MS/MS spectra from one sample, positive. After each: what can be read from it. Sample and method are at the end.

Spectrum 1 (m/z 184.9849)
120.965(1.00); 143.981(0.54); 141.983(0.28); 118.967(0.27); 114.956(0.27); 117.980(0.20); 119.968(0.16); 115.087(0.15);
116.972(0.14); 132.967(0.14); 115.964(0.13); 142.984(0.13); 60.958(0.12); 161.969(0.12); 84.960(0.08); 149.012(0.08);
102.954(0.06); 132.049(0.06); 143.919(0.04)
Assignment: Reads as inorganic or metal-containing ion. Confidence 0.80. tR 6.6 min.

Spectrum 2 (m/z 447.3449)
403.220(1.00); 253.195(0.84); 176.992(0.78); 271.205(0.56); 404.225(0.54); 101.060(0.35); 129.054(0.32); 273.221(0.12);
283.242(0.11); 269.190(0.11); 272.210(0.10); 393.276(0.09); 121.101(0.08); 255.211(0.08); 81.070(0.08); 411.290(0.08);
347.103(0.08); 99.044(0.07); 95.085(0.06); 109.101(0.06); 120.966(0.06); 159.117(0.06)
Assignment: Composition C28H47O4+; not identified further. A better scan would help confirm this. Much of the strong signal is not assigned to this ion. tR 6.7 min.

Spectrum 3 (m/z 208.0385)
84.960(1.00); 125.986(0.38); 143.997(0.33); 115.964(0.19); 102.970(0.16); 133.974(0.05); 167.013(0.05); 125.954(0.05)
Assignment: Likely calcium adduct ion: CaC7H10N3O2+. Confidence 0.80. tR 6.7 min.

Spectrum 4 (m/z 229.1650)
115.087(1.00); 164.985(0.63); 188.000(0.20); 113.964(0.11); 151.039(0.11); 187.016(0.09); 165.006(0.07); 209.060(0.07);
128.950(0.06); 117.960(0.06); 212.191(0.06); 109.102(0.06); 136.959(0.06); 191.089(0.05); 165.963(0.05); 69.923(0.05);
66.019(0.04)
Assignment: Composition C10H21N4O2+; not identified further. tR 6.6 min.

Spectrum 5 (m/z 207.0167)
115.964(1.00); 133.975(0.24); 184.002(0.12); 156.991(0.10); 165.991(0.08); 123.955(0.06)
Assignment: Reads as inorganic or metal-containing ion. Confidence 0.80. tR 6.7 min.

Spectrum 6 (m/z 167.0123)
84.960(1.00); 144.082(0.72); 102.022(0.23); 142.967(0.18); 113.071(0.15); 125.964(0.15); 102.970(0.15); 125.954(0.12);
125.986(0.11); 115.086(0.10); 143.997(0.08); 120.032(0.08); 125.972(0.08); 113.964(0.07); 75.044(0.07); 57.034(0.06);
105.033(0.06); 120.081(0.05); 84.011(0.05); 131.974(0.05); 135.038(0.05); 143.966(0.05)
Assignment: Likely calcium adduct ion: CaC5H7N2O2+. Confidence 0.60. tR 6.7 min.

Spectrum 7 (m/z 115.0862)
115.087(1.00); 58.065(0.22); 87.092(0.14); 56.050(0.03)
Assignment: Likely formula C5H10N2O ([M+H]+, ion C5H11N2O+). Confidence 0.90. tR 6.6 min.
Peaks:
  m/z 115.087 C5H11N2O+ (precursor)
  m/z 87.092 C4H11N2+ (CO lost)
  m/z 58.065 C3H8N+ (C2H3NO lost)
  m/z 56.050 C3H6N+ (C2H5NO lost)
Possible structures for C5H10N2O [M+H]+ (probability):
  1,3-Dimethyl-2-imidazolidinone, CN1CCN(C)C1=O 0.34
  1-methylpiperazin-2-one, CN1CCNCC1=O 0.07
  not listed 0.59

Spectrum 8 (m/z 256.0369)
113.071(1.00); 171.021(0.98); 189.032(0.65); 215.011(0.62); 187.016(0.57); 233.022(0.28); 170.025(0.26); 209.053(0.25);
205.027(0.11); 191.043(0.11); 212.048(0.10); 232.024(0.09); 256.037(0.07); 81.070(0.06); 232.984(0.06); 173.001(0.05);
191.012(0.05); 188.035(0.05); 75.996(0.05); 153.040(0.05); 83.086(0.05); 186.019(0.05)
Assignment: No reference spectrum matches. No formula scored well. Precursor loses CO2 to 212.048. Fragments with one fitting formula: 113.071 C5H9N2O+, 81.070 C6H9+. tR 6.7 min.

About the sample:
Organism: Equus quagga boehmi
MS platform: Q Exactive
Extract: 50% methanol
Method: LC-MS/MS, Q Exactive, DDA
Material: feces
Project: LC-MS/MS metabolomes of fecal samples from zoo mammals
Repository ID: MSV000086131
